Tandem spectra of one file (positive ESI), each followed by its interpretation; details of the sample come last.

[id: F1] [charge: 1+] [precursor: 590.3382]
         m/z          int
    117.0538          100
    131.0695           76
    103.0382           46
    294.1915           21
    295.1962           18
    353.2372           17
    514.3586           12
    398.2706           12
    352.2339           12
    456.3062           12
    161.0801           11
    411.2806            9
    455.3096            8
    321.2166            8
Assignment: Tentative composition C25H52NO14+. Retention 5.7 min.
Peak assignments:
103.0382: C4H7O3+
117.0538: C5H9O3+
131.0695: C6H11O3+
161.0801: C7H13O4+

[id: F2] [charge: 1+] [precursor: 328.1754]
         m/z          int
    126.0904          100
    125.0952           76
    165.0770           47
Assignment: Ion C16H26NO6+, likely [M+H]+ of C16H25NO6; structure open. Retention 5.6 min.
Peak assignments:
125.0952: C8H13O+
126.0904: C7H12NO+
165.0770: C9H11NO2+•

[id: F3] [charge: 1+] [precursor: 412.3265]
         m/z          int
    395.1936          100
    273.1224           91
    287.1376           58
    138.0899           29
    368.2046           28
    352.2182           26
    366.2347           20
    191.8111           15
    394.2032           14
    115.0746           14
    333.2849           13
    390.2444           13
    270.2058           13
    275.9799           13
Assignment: Tentative composition C20H46NO7+. This scan alone may not settle the call. Retention 5.8 min.

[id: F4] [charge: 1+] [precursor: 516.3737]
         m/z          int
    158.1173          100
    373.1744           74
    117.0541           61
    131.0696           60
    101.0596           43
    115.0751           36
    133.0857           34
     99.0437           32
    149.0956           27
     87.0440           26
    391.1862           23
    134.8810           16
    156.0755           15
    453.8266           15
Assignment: The ion is C24H54NO10+. This scan alone may not settle the call. Retention 5.8 min.
Peak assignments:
87.0440: C4H7O2+
99.0437: C5H7O2+
101.0596: C5H9O2+
115.0751: C6H11O2+
117.0541: C5H9O3+
131.0696: C6H11O3+
133.0857: C6H13O3+
149.0956: C10H13O+
158.1173: C8H16NO2+

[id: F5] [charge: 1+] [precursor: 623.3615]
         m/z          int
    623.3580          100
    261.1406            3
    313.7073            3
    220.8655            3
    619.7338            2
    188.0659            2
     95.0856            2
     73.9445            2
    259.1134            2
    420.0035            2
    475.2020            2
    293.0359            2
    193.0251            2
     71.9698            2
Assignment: Tentative composition C28H56NaO13+. This ion alone may not settle the call. Retention 5.6 min.

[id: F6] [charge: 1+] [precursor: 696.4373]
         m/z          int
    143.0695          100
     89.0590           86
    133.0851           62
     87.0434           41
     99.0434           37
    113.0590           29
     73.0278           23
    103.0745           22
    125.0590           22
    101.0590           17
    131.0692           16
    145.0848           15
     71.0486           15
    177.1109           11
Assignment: [M+NH4]+ of C30H62O16; a weak lead is HO-PEG15-OH, OCCOCCOCCOCCOCCOCCOCCOCCOCCOCCOCCOCCOCCOCCOCCO or something close to it. The call may need more than this one scan. Retention 5.7 min.
Peak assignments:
71.0486: C4H7O+
73.0278: C3H5O2+
87.0434: C4H7O2+
89.0590: C4H9O2+
99.0434: C5H7O2+
101.0590: C5H9O2+
103.0745: C5H11O2+
113.0590: C6H9O2+
125.0590: C7H9O2+
131.0692: C6H11O3+
133.0851: C6H13O3+
143.0695: C7H11O3+
145.0848: C7H13O3+
177.1109: C8H17O4+
Possible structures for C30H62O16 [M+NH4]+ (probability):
HO-PEG15-OH, OCCOCCOCCOCCOCCOCCOCCOCCOCCOCCOCCOCCOCCOCCOCCO (0.27)
other (0.73)

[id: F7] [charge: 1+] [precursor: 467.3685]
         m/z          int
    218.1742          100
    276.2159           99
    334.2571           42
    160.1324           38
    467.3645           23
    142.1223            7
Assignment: Tentative composition C23H51N2O7+. Retention 5.4 min.
Peak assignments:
142.1223: C8H16NO+
160.1324: C8H18NO2+
218.1742: C11H24NO3+
276.2159: C14H30NO4+
334.2571: C17H36NO5+
467.3645: C23H51N2O7+ (precursor)

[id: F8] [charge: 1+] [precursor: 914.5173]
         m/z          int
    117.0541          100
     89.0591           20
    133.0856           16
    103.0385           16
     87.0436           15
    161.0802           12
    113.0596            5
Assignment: By mass alone: 161.0802 C7H13O4+, 133.0856 C6H13O3+, 117.0541 C5H9O3+, 103.0385 C4H7O3+, 89.0591 C4H9O2+, 87.0436 C4H7O2+. Possible markers: 133.0856 (polyethylene glycol unit), 89.0591 (polyethylene glycol unit). Retention 5.4 min.

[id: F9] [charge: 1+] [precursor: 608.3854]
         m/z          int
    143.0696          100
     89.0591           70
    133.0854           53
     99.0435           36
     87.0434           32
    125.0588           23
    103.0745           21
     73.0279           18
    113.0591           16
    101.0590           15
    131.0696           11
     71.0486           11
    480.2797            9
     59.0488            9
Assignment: [M+NH4]+ of C26H54O14; a weak lead is HO-PEG13-OH, OCCOCCOCCOCCOCCOCCOCCOCCOCCOCCOCCOCCOCCO or something close to it. Retention 5.5 min.
Peak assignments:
59.0488: C3H7O+
71.0486: C4H7O+
73.0279: C3H5O2+
87.0434: C4H7O2+
89.0591: C4H9O2+
99.0435: C5H7O2+
101.0590: C5H9O2+
103.0745: C5H11O2+
113.0591: C6H9O2+
125.0588: C7H9O2+
131.0696: C6H11O3+
133.0854: C6H13O3+
143.0696: C7H11O3+
Possible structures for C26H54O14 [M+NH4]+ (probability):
HO-PEG13-OH, OCCOCCOCCOCCOCCOCCOCCOCCOCCOCCOCCOCCOCCO (0.17)
other (0.83)

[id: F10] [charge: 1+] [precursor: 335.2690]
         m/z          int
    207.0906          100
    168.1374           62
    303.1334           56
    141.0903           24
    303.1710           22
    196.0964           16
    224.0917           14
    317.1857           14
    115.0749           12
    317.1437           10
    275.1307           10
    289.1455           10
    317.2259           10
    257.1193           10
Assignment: The ion is C20H35N2O2+. This scan alone may not settle the call. Retention 5.6 min.

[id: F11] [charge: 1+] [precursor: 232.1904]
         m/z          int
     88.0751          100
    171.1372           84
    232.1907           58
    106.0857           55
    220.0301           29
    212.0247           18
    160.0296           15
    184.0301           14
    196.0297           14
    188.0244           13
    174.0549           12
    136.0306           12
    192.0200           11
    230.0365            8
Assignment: Ion C12H26NO3+, likely [M+H]+ of C12H25NO3; structure open. This scan alone may not settle the call. Retention 5.7 min.
Peak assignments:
88.0751: C4H10NO+
106.0857: C4H12NO2+
171.1372: C10H19O2+ loss of C2H7NO
232.1907: C12H26NO3+ (precursor)
Possible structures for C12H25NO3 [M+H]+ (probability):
N,N-bis(2-hydroxyethyl)octanamide, CCCCCCCC(=O)N(CCO)CCO (0.35)
other (0.65)

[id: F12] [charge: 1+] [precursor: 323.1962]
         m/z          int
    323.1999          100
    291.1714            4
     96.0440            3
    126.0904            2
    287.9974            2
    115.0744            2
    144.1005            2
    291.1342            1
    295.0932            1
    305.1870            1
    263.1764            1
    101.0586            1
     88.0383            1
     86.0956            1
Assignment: By mass alone: 126.0904 C7H12NO+, 115.0744 C6H11O2+, 96.0440 C5H6NO+, 86.0956 C5H12N+. Possible markers: 86.0956 (leucine or isoleucine immonium). Retention 5.6 min.

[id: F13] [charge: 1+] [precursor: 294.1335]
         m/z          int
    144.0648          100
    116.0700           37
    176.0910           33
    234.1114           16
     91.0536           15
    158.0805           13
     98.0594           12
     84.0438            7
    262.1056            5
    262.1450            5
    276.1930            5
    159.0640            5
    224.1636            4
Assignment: Tentatively dimethyl 2-[(2-phenylacetyl)amino]pentanedioate, COC(=O)CCC(NC(=O)Cc1ccccc1)C(=O)OC (C15H19NO5, [M+H]+). Class: Carboxylic acids and derivatives. Retention 5.7 min.
Peak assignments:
84.0438: C4H6NO+
91.0536: C7H7+
98.0594: C5H8NO+
116.0700: C5H10NO2+
144.0648: C6H10NO3+
158.0805: C7H12NO3+
159.0640: C7H11O4+
176.0910: C7H14NO4+
234.1114: C13H16NO3+ loss of C2H4O2
262.1056: C14H16NO4+ loss of CH4O
Possible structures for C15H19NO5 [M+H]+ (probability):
dimethyl 2-[(2-phenylacetyl)amino]pentanedioate, COC(=O)CCC(NC(=O)Cc1ccccc1)C(=O)OC (0.57)
2-(3-phenylpropanoylamino)hexanedioic acid, O=C(O)CCCC(NC(=O)CCc1ccccc1)C(=O)O (0.09)
other (0.34)

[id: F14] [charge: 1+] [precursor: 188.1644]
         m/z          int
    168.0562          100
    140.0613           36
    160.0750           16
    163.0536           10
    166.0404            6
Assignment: The ion is C10H22NO2+. This scan alone may not settle the call. Retention 5.7 min.

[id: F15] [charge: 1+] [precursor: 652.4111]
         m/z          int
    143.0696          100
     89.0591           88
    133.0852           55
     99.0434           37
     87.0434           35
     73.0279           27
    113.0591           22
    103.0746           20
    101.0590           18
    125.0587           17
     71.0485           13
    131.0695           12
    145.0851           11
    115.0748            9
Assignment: [M+NH4]+ of C28H58O15; a weak lead is HO-PEG14-OH, OCCOCCOCCOCCOCCOCCOCCOCCOCCOCCOCCOCCOCCOCCO or something close to it. Retention 5.6 min.
Peak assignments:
71.0485: C4H7O+
73.0279: C3H5O2+
87.0434: C4H7O2+
89.0591: C4H9O2+
99.0434: C5H7O2+
101.0590: C5H9O2+
103.0746: C5H11O2+
113.0591: C6H9O2+
115.0748: C6H11O2+
125.0587: C7H9O2+
131.0695: C6H11O3+
133.0852: C6H13O3+
143.0696: C7H11O3+
145.0851: C7H13O3+

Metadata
Source given for the study: environmental samples
Acquired on: LTQ Orbitrap Elite
Run details: material: seawater or river water; extract: PPL solid-phase extraction; latitude and longitude as deposited: 32.55 N, 117.08 W; site: Tijuana River; setting: river water (Tijuana River); method: LC-MS/MS positive mode, LTQ Orbitrap Elite
Title: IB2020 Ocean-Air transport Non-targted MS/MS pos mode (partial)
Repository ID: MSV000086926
